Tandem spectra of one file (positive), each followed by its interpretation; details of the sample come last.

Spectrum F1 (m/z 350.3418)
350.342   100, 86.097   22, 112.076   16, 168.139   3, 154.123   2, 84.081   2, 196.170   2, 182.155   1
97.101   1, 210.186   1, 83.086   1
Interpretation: Tentatively the lipid FA 18:1 amide of piperidine (C23H43NO, [M+H]+). Retention 445 s.

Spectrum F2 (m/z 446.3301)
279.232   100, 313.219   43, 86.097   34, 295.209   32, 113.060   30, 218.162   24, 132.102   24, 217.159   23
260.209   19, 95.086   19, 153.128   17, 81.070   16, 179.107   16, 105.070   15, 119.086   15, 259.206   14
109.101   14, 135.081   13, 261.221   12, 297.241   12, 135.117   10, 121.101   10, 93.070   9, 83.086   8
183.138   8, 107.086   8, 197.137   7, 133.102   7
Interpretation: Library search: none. Candidate ion formulas, none certain: C24H48NO4S+ (score 0.15, explains 77%). Small ions: 153.128 C10H17O+, 132.102 C6H14NO2+, 113.060 C6H9O2+, 95.086 C7H11+, 86.097 C5H12N+. Retention 402 s.

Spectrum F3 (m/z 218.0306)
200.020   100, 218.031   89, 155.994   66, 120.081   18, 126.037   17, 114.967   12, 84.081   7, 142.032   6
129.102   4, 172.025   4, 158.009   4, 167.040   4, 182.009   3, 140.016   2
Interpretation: Likely formula C8H11NO2S2 ([M+H]+, ion C8H12NO2S2+). Retention 102 s.

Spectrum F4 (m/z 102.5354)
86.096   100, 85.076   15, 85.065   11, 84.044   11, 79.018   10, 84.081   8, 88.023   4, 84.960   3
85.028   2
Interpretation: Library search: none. No confident formula. Retention 17 s.

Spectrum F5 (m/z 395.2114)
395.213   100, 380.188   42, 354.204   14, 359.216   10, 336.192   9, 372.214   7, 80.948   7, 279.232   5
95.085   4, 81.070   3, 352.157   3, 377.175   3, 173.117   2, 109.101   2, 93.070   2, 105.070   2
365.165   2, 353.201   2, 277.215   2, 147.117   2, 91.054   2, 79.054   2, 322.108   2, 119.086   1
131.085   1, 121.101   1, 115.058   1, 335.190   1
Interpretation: Tentative composition C27H27N2O+. Retention 247 s.

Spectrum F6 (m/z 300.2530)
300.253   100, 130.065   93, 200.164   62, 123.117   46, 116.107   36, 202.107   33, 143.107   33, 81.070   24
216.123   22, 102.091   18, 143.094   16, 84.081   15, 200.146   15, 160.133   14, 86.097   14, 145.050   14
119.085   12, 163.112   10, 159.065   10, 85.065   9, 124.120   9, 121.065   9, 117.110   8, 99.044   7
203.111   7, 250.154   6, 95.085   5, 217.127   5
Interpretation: Tentative composition C17H34NO3+. Retention 163 s.

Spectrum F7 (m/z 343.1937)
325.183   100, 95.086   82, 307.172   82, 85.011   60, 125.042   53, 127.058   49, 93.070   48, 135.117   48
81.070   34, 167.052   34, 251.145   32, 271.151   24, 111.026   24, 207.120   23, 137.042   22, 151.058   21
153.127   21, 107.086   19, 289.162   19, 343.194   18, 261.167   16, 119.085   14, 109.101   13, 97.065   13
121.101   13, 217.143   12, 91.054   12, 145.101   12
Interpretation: Tentative composition C18H31O4S+. Retention 224 s.

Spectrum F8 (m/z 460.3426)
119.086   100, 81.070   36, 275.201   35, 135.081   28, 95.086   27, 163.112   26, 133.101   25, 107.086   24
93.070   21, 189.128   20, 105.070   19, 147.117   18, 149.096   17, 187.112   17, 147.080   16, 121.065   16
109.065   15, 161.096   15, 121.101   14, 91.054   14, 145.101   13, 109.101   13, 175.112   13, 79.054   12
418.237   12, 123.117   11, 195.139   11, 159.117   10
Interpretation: Tentative composition C28H46NO4+. Retention 393 s.

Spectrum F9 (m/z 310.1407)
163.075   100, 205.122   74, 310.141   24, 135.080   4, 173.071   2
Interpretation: [M+Na]+ of C17H21NO3, probably Piperanine, O=C(C=CCCc1ccc2c(c1)OCO2)N1CCCCC1. Class: Benzodioxoles. This ion alone may not settle the call. Retention 252 s.

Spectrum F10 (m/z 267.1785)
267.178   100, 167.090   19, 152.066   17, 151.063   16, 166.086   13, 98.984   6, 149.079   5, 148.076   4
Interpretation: Tentative composition C15H24NO3+. What was isolated is the M+1 isotope of that ion. Retention 300 s.

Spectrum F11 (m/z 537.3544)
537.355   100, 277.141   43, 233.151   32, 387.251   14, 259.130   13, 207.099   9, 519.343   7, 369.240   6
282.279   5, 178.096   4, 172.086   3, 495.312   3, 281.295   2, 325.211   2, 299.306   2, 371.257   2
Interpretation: Likely formula C32H50O5 ([M+Na]+, ion C32H50NaO5+). Class: Prenol lipids. This ion alone may not settle the call. Retention 369 s.

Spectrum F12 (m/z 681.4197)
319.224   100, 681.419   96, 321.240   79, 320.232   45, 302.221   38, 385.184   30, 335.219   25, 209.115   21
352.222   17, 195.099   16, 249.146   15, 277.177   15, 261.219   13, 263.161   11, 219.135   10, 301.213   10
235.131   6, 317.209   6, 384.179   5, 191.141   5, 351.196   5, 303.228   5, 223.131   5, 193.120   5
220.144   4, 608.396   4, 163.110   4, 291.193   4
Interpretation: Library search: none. Candidate ion formulas, none certain: C35H62NaO11+ (score 0.10, explains 100%). Retention 390 s.

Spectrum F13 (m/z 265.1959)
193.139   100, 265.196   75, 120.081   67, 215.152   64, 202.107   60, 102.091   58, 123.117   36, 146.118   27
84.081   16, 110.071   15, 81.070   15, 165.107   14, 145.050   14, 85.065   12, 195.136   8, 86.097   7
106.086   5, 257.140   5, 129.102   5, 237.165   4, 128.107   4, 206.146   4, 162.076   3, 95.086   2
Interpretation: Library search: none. No confident formula. Small ions: 146.118 C7H16NO2+, 102.091 C5H12NO+, 86.097 C5H12N+, 81.070 C6H9+. Retention 84 s.

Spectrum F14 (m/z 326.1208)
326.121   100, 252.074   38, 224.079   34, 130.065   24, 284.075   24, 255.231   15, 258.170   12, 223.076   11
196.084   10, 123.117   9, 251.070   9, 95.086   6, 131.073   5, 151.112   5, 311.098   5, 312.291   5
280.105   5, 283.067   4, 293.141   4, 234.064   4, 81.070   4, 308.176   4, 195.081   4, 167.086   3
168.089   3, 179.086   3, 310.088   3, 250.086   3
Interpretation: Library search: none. No confident formula. Neutral losses: C3H6 to 284.075. Small ions: 130.065 C9H8N+, 123.117 C9H15+, 95.086 C7H11+, 81.070 C6H9+. Retention 306 s.

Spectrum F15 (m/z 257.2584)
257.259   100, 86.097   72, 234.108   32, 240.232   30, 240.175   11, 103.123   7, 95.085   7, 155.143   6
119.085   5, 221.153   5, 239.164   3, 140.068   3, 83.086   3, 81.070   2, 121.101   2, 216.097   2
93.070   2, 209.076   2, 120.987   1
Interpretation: Tentatively N-(5-aminopentyl)decanamide, CCCCCCCCCC(=O)NCCCCCN or a related isomer (C15H32N2O, [M+H]+). This structure is predicted, not taken from a compound database. Class: Fatty Acyls. Retention 206 s.
Possible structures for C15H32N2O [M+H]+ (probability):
N-(5-aminopentyl)decanamide, CCCCCCCCCC(=O)NCCCCCN (in silico), p=0.67
not listed, p=0.33

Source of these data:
Organism or sample type: Homo sapiens
Mass spectrometer: Q Exactive
Preparation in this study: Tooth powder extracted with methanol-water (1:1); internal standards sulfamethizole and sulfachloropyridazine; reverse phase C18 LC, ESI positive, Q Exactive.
Material: tooth powder
Extract: methanol-water (1:1)
Method: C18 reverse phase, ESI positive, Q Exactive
Clinical group: no disease reported
Project: phase2 1000 teeth
Tags: Teeth, Stains
